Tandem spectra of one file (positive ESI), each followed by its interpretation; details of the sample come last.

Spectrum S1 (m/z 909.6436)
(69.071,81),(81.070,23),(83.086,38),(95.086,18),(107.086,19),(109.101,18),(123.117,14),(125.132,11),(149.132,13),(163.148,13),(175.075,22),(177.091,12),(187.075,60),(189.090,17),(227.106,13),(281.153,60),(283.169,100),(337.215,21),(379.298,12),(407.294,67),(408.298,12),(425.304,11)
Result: Low-mass fragments fit 163.148 C12H19+, 149.132 C11H17+, 125.132 C9H17+, 123.117 C9H15+, 109.101 C8H13+, 107.086 C8H11+, 95.086 C7H11+. Eluted at 3428 s.

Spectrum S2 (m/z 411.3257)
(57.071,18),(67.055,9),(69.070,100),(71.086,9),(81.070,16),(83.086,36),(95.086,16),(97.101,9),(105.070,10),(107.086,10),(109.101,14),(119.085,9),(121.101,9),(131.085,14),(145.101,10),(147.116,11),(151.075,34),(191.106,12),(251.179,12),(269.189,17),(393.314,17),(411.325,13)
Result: Low-mass fragments fit 147.116 C11H15+, 145.101 C11H13+, 131.085 C10H11+, 121.101 C9H13+, 119.085 C9H11+, 109.101 C8H13+, 107.086 C8H11+, 105.070 C8H9+, 97.101 C7H13+, 95.086 C7H11+. Eluted at 3428 s.

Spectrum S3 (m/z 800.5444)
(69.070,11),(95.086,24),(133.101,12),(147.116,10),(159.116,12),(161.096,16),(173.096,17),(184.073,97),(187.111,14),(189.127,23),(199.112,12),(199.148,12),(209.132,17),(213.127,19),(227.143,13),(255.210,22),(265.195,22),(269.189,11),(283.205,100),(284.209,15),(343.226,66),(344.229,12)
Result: Low-mass fragments fit 159.116 C12H15+, 147.116 C11H15+, 133.101 C10H13+, 95.086 C7H11+. Eluted at 3430 s.

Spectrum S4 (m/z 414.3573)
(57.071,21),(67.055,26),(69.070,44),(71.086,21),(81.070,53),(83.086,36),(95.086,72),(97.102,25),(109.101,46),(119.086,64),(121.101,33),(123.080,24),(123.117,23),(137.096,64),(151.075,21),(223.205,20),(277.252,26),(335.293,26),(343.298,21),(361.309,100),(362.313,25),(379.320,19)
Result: Low-mass fragments fit 151.075 C9H11O2+, 137.096 C9H13O+, 123.117 C9H15+, 123.080 C8H11O+, 121.101 C9H13+, 119.086 C9H11+, 109.101 C8H13+, 97.102 C7H13+, 95.086 C7H11+. Eluted at 3430 s.

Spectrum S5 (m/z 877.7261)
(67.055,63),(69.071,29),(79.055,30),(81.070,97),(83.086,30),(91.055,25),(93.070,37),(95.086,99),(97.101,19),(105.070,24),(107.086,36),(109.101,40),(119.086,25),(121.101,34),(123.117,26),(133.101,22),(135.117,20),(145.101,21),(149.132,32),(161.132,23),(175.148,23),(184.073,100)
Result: Low-mass fragments fit 161.132 C12H17+, 149.132 C11H17+, 145.101 C11H13+, 135.117 C10H15+, 133.101 C10H13+, 123.117 C9H15+, 121.101 C9H13+, 119.086 C9H11+, 109.101 C8H13+, 107.086 C8H11+, 105.070 C8H9+, 97.101 C7H13+, 95.086 C7H11+, 93.070 C7H9+. Eluted at 3430 s.

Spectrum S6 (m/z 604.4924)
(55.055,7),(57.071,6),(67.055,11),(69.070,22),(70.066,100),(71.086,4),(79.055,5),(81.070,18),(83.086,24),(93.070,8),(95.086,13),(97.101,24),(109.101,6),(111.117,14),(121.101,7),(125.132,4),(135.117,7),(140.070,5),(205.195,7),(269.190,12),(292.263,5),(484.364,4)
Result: Low-mass fragments fit 140.070 C7H10NO2+, 135.117 C10H15+, 121.101 C9H13+, 111.117 C8H15+, 109.101 C8H13+, 97.101 C7H13+, 95.086 C7H11+. Eluted at 3431 s.

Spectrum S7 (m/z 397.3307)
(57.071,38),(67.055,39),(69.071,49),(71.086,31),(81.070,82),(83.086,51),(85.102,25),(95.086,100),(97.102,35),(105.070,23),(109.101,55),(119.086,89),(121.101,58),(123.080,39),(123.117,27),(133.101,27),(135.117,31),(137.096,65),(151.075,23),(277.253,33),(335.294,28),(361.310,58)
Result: Low-mass fragments fit 151.075 C9H11O2+, 137.096 C9H13O+, 135.117 C10H15+, 133.101 C10H13+, 123.117 C9H15+, 123.080 C8H11O+, 121.101 C9H13+, 119.086 C9H11+, 109.101 C8H13+, 105.070 C8H9+, 97.102 C7H13+. Eluted at 3432 s.

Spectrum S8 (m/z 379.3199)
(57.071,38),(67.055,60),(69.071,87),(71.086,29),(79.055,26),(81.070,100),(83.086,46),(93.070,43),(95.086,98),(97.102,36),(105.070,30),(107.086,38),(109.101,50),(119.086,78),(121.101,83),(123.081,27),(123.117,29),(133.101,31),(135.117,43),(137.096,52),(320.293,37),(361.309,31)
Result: Low-mass fragments fit 137.096 C9H13O+, 135.117 C10H15+, 133.101 C10H13+, 123.117 C9H15+, 123.081 C8H11O+, 121.101 C9H13+, 119.086 C9H11+, 109.101 C8H13+, 107.086 C8H11+, 105.070 C8H9+, 97.102 C7H13+. Eluted at 3432 s.

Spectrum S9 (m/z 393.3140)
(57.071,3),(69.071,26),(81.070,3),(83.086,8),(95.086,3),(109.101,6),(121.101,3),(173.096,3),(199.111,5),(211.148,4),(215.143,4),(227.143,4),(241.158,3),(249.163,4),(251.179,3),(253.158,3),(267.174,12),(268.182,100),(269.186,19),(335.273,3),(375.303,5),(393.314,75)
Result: Low-mass fragments fit 109.101 C8H13+. Eluted at 3433 s.

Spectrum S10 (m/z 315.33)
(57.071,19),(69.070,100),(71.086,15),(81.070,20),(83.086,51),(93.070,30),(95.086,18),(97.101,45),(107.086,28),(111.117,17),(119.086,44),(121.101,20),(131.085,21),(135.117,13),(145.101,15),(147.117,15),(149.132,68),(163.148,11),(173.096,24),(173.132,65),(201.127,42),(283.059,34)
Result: Low-mass fragments fit 111.117 C8H15+, 107.086 C8H11+, 97.101 C7H13+, 93.070 C7H9+. Eluted at 3433 s.

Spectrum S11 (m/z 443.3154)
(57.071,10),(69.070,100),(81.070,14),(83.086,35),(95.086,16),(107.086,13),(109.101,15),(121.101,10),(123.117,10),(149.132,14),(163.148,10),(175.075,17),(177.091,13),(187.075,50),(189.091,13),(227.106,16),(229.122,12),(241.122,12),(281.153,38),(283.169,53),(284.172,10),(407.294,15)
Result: Low-mass fragments fit 163.148 C12H19+, 149.132 C11H17+, 123.117 C9H15+, 121.101 C9H13+, 109.101 C8H13+, 107.086 C8H11+, 95.086 C7H11+. Eluted at 3434 s.

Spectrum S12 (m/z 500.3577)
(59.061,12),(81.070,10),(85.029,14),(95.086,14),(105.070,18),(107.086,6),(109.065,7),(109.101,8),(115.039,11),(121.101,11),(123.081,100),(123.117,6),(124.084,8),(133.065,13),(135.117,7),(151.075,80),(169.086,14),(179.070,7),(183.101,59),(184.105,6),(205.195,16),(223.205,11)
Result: Low-mass fragments fit 151.075 C9H11O2+, 135.117 C10H15+, 123.117 C9H15+, 123.081 C8H11O+, 121.101 C9H13+, 115.039 C5H7O3+, 109.101 C8H13+, 109.065 C7H9O+, 105.070 C8H9+. Eluted at 3434 s.

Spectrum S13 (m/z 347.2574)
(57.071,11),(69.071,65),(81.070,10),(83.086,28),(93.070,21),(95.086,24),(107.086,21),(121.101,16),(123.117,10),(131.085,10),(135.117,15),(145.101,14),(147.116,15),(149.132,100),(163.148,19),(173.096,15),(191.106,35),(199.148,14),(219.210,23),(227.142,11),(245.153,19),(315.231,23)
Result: Low-mass fragments fit 163.148 C12H19+, 149.132 C11H17+, 147.116 C11H15+, 145.101 C11H13+, 135.117 C10H15+, 131.085 C10H11+, 123.117 C9H15+, 121.101 C9H13+, 107.086 C8H11+, 95.086 C7H11+, 93.070 C7H9+. Eluted at 3435 s.

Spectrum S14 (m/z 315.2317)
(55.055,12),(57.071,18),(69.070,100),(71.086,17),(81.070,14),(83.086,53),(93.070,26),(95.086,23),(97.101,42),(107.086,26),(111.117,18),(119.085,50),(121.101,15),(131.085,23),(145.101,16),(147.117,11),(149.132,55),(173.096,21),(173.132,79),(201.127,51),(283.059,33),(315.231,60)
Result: Low-mass fragments fit 173.132 C13H17+, 149.132 C11H17+, 147.117 C11H15+, 145.101 C11H13+, 131.085 C10H11+, 121.101 C9H13+, 119.085 C9H11+, 111.117 C8H15+, 107.086 C8H11+, 97.101 C7H13+, 95.086 C7H11+, 93.070 C7H9+. Eluted at 3436 s.

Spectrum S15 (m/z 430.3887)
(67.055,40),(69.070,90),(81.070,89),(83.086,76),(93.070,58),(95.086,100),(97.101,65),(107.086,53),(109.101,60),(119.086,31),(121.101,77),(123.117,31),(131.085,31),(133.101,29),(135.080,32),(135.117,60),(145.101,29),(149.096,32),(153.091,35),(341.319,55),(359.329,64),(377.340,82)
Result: Low-mass fragments fit 149.096 C10H13O+, 145.101 C11H13+, 135.117 C10H15+, 135.080 C9H11O+, 133.101 C10H13+, 131.085 C10H11+, 123.117 C9H15+, 121.101 C9H13+, 119.086 C9H11+, 109.101 C8H13+, 107.086 C8H11+, 97.101 C7H13+, 95.086 C7H11+, 93.070 C7H9+. Eluted at 3436 s.

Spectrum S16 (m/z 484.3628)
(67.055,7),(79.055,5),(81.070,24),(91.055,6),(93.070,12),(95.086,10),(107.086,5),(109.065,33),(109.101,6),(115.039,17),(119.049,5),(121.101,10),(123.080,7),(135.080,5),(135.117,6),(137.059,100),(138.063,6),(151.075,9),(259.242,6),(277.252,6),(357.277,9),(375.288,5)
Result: Low-mass fragments fit 151.075 C9H11O2+, 137.059 C8H9O2+, 135.117 C10H15+, 123.080 C8H11O+, 121.101 C9H13+, 115.039 C5H7O3+, 109.101 C8H13+, 109.065 C7H9O+, 95.086 C7H11+, 93.070 C7H9+. Eluted at 3437 s.

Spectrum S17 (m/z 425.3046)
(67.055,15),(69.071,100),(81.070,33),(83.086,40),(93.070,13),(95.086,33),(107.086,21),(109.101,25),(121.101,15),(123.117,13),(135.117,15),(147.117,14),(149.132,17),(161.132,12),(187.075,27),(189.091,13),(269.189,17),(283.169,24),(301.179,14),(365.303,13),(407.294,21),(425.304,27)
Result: Low-mass fragments fit 161.132 C12H17+, 149.132 C11H17+, 147.117 C11H15+, 135.117 C10H15+, 123.117 C9H15+, 121.101 C9H13+, 109.101 C8H13+, 107.086 C8H11+, 95.086 C7H11+. Eluted at 3437 s.

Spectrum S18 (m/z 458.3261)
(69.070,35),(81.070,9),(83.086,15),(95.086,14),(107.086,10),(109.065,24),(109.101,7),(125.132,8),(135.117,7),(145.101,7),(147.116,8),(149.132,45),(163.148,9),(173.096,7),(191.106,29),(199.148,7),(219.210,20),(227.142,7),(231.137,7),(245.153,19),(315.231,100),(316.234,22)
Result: Low-mass fragments fit 163.148 C12H19+, 149.132 C11H17+, 147.116 C11H15+, 145.101 C11H13+, 135.117 C10H15+, 125.132 C9H17+, 109.101 C8H13+, 109.065 C7H9O+, 107.086 C8H11+, 95.086 C7H11+. Eluted at 3438 s.

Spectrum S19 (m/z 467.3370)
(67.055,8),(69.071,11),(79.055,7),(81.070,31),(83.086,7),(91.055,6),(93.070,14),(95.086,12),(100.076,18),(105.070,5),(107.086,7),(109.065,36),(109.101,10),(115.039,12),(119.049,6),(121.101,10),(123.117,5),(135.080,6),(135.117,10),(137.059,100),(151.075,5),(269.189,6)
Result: Low-mass fragments fit 137.059 C8H9O2+, 135.117 C10H15+, 135.080 C9H11O+, 123.117 C9H15+, 121.101 C9H13+, 115.039 C5H7O3+, 109.101 C8H13+, 109.065 C7H9O+, 107.086 C8H11+, 105.070 C8H9+, 100.076 C5H10NO+, 95.086 C7H11+, 93.070 C7H9+, 91.055 C7H7+. Eluted at 3439 s.

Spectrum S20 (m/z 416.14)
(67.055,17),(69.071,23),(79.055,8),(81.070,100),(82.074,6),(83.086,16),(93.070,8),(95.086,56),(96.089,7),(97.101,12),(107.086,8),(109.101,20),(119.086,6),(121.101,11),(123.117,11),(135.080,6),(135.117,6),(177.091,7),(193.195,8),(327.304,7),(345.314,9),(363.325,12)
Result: Low-mass fragments fit 135.117 C10H15+, 135.080 C9H11O+, 123.117 C9H15+, 121.101 C9H13+, 119.086 C9H11+, 109.101 C8H13+, 107.086 C8H11+, 97.101 C7H13+, 95.086 C7H11+, 93.070 C7H9+. Eluted at 3440 s.

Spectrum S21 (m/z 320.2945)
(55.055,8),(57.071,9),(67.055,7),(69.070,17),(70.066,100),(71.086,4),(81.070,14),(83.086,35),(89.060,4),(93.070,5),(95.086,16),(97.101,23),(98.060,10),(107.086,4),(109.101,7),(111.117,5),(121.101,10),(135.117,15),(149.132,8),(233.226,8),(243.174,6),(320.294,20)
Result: Low-mass fragments fit 149.132 C11H17+, 135.117 C10H15+, 121.101 C9H13+, 111.117 C8H15+, 109.101 C8H13+, 98.060 C5H8NO+, 97.101 C7H13+, 95.086 C7H11+, 93.070 C7H9+. Eluted at 3440 s.

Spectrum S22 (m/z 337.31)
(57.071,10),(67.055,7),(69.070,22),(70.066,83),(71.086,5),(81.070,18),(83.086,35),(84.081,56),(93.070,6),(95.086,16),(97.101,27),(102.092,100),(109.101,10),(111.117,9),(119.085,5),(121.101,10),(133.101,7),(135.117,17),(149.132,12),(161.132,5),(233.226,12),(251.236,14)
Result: Low-mass fragments fit 149.132 C11H17+, 135.117 C10H15+, 133.101 C10H13+, 121.101 C9H13+, 111.117 C8H15+, 109.101 C8H13+, 102.092 C5H12NO+, 97.101 C7H13+, 95.086 C7H11+, 93.070 C7H9+. Eluted at 3441 s.

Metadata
Organism: Aspergillus wentii
Mass spectrometer: Q Exactive
Dataset: FAC-MS A terreus
